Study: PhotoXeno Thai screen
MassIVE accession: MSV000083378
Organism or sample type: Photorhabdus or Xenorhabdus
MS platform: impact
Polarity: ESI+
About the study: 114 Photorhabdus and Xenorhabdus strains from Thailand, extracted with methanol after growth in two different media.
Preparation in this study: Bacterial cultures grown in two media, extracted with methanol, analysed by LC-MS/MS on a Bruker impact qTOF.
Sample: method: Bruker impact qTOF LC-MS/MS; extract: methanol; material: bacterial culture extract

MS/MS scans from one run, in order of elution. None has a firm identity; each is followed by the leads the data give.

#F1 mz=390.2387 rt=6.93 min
strong (>30%): 277.155 188.143 [C13H18N+] 132.080 [C9H10N+] 120.080
medium (5-30%): 390.239 [C21H32N3O4+ precursor] 278.157 273.160 [C16H21N2O2+] 245.165 [C15H21N2O+] 233.165 [C14H21N2O+] 231.149 [C14H19N2O+] 189.146 133.083 130.064 [C9H8N+] 105.069 [C8H9+]
weak (<5%): 217.171
Result: Tentative composition C21H32N3O4+. Confidence 0.78.

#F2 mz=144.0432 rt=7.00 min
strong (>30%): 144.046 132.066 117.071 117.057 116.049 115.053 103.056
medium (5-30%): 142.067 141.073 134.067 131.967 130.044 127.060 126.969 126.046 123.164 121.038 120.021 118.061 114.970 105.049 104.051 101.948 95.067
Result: Tentative composition C9H6NO+. Some main peaks are unassigned, so the spectrum may be mixed.

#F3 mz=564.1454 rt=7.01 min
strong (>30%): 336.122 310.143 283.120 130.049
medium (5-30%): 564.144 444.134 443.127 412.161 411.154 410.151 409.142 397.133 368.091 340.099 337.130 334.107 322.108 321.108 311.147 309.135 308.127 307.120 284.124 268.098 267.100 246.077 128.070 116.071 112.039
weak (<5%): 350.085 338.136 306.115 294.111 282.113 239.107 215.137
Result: Low-mass fragments fit 116.071 C5H10NO2+, 112.039 C5H6NO2+. Ranked ion formulas (unconfirmed): C29H26NO11+, score 0.16. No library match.

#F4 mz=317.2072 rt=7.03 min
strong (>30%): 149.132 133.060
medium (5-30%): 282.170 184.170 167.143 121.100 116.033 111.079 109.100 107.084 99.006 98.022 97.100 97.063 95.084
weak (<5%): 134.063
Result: Low-mass fragments fit 149.132 C11H17+, 97.100 C7H13+. Ranked ion formulas (unconfirmed): C15H29N2O5+, score 0.10. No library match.

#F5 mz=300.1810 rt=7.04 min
strong (>30%): 149.133 [C11H17+] 133.060 107.085 [C8H11+] 103.052 [C8H7+] 99.007 [C4H3O3+] 95.084 [C7H11+]
medium (5-30%): 255.129 227.036 226.106 [C11H16NO4+] 198.970 198.126 [C14H16N+] 197.128 186.151 167.143 [C11H19O+] 144.044 [C9H6NO+] 143.060 140.033 [C6H6NO3+] 138.090 [C8H12NO+] 135.117 [C10H15+] 135.055 131.046 130.065 [C9H8N+] 127.018 125.096 [C8H13O+] 121.100 [C9H13+] 118.064 [C8H8N+] 116.033 [C4H6NO3+] 115.092 114.091 [C6H12NO+] 111.077 110.101 109.100 [C8H13+] 105.068 [C8H9+] 102.089 [C5H12NO+] 99.099 97.065 [C6H9O+]
Result: Tentative composition C15H26NO5+. This scan alone may not settle the call. Confidence 0.71.

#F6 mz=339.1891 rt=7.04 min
strong (>30%): 339.189 [C15H28N2NaO5+ precursor] 322.163 [C15H25NNaO5+] 155.042 [C4H8N2NaO3+]
medium (5-30%): 323.166 250.178 225.147 169.028 138.016 127.017 109.037 [C3H6N2NaO+]
weak (<5%): 303.058 293.152 187.040 171.009 156.046 97.989
Result: C15H28N2NaO5+; most likely C15H28N2O5 as [M+Na]+. No structure assigned. This scan alone may not settle the call. Confidence 0.82.
Structure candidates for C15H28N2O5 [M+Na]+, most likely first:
- 0.10 3-hydroxyundecanoyl asparagine, CCCCCCCCC(O)CC(=O)NC(CC(N)=O)C(=O)O (in silico)
- 0.90 not listed

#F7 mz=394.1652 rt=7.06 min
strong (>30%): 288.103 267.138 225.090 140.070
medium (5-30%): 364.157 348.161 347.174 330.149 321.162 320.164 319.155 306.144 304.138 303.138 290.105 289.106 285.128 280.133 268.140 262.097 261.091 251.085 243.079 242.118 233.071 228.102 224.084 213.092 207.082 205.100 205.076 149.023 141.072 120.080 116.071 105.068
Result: Precursor loses CH2O to 364.157, CH2O2 to 348.161, CH2O2 + H2O to 330.149, C2H2O3 to 320.164. Low-mass fragments fit 116.071 C5H10NO2+. Ranked ion formulas (unconfirmed): C22H25N3O2P+, score 0.09. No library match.

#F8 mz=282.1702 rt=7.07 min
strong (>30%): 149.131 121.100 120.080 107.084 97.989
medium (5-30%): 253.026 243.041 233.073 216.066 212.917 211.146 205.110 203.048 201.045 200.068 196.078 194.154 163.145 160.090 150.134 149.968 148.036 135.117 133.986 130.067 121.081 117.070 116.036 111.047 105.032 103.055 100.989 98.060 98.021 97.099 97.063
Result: Low-mass fragments fit 135.117 C10H15+, 97.099 C7H13+. Ranked ion formulas (unconfirmed): C12H28NO4S+, score 0.35; C15H24NO4+, score 0.11. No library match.

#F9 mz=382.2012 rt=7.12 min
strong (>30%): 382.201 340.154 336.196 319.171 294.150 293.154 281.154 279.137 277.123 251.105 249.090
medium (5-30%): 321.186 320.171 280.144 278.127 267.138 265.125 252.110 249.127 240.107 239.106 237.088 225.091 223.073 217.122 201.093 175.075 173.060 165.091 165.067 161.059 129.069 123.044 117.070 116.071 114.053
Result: Precursor loses C3H6 to 340.154, CH2O2 to 336.196. Low-mass fragments fit 116.071 C5H10NO2+. Ranked ion formulas (unconfirmed): C23H28NO4+, score 0.50. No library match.

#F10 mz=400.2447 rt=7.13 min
strong (>30%): 267.138 [C18H19O2+] 225.090 [C15H13O2+]
medium (5-30%): 291.140 277.090 268.141 226.094 224.083 207.081 [C15H11O+] 198.149 [C11H20NO2+] 179.085 [C14H11+] 147.043 [C9H7O2+] 115.054 [C9H7+]
weak (<5%): 319.131 269.143 197.095 [C14H13O+]
Result: Tentative composition C24H34NO4+. Confidence 0.58.

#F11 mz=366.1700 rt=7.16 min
strong (>30%): 366.170 [C22H24NO4+ precursor] 307.133 [C20H19O3+] 265.086 [C17H13O3+] 237.091 [C16H13O2+]
medium (5-30%): 348.160 [C22H22NO3+] 320.164 [C21H22NO2+] 308.137 306.112 [C19H16NO3+] 293.114 [C19H17O3+] 292.109 279.137 [C19H19O2+] 279.098 [C18H15O3+] 267.103 266.089 263.070 [C17H11O3+] 257.104 247.076 [C17H11O2+] 242.081 [C14H12NO3+] 236.082 229.085 [C14H13O3+] 225.092 221.097 [C16H13O+] 220.085 219.079 [C16H11O+] 209.096 [C15H13O+] 191.082 [C15H11+] 187.039 [C11H7O3+] 179.086 115.052 [C9H7+] 105.068 [C8H9+]
weak (<5%): 281.151 [C19H21O2+] 277.085 [C18H13O3+] 210.097 203.087 193.097 [C15H13+] 178.078
Result: Tentative composition C22H24NO4+. Confidence 0.81.

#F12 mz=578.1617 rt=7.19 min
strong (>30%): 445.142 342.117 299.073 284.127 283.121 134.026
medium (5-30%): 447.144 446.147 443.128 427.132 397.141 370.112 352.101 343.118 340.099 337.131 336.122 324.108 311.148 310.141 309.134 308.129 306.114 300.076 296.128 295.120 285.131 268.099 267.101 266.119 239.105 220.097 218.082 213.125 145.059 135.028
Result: Ranked ion formulas (unconfirmed): C22H32N3O13S+, score 0.14. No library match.

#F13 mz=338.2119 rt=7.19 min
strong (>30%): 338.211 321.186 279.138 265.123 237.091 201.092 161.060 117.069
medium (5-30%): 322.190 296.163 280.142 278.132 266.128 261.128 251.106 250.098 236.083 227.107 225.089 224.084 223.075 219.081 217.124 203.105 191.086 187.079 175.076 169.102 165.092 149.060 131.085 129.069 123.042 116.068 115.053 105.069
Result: Precursor loses NH3 to 321.186, C3H6 to 296.163, C3H9N to 279.138. Ranked ion formulas (unconfirmed): C22H28NO2+, score 0.41. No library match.

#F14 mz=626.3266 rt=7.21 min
strong (>30%): 398.181 [C20H24N5O4+] 326.207 301.130 273.135 211.144 [C11H19N2O2+] 183.150 [C10H19N2O+] 116.070 [C5H10NO2+]
medium (5-30%): 511.266 427.258 399.185 327.211 302.131 274.139 263.139 229.153 [C11H21N2O3+] 212.149 206.057 188.046 184.154
weak (<5%): 360.191 341.103 333.147 314.171 303.140 301.183 284.124 207.059 136.075 [C8H10NO+]
Result: C31H44N7O7+; most likely C31H43N7O7 as [M+H]+. No structure assigned. Confidence 0.82.

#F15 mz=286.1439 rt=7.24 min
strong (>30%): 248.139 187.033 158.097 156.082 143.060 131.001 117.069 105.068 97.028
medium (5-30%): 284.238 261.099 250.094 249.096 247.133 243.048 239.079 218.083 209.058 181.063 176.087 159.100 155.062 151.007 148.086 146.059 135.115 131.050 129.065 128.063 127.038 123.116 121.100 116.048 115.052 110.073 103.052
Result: Tentative composition C17H20NO3+. This scan alone may not settle the call.

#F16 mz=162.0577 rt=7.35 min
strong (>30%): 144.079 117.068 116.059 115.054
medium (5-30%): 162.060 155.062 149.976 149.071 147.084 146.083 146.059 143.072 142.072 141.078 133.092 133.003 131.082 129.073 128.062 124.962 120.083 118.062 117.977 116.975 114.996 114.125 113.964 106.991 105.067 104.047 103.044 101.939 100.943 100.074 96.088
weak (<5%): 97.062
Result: Tentative composition C6H12NO2S+. This spectrum alone may not be enough to confirm it. Some main peaks are unassigned, so the spectrum may be mixed.
